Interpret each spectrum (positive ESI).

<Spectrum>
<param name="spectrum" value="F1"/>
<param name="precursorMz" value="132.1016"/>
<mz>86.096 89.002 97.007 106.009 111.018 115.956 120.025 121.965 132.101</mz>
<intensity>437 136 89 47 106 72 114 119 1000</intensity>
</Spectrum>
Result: The ion is C6H14NO2+. A better scan would help confirm this. Retention time: 12.9 min.

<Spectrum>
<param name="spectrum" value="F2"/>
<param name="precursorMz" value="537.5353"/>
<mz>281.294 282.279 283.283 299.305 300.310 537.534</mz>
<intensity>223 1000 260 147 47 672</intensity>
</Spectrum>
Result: [M+H]+ of C34H68N2O2; a weak lead is N-[2-(hexadecanoylamino)ethyl]hexadecanamide, CCCCCCCCCCCCCCCC(=O)NCCNC(=O)CCCCCCCCCCCCCCC or something close to it. Retention time: 13.0 min.
Peak assignments: 537.534 precursor; 299.305 C18H39N2O+; 282.279 C18H36NO+; 281.294 C18H37N2+
Structure candidates for C34H68N2O2 [M+H]+, most likely first: 0.49 N-[2-(hexadecanoylamino)ethyl]hexadecanamide, CCCCCCCCCCCCCCCC(=O)NCCNC(=O)CCCCCCCCCCCCCCC; 0.51 other

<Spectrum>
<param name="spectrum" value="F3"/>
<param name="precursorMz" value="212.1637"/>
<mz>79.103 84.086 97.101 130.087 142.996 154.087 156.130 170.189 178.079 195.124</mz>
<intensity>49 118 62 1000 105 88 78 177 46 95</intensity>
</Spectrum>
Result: C12H22NO2+; most likely C12H21NO2 as [M+H]+. No structure assigned. A better scan would help confirm this. Retention time: 13.0 min.
Peak assignments: 130.087 C6H12NO2+ (loss of C6H10); 97.101 C7H13+ (loss of C5H9NO2)

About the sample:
MS platform: maXis
Preparation in this study: Tissue and fecal extracts in solvent, with extraction solvent blanks, pooled QC and dilution series; LC-MS on a maXis QTOF.
This injection: run type: pooled QC
Project: CalTech murine model autism study
Keywords: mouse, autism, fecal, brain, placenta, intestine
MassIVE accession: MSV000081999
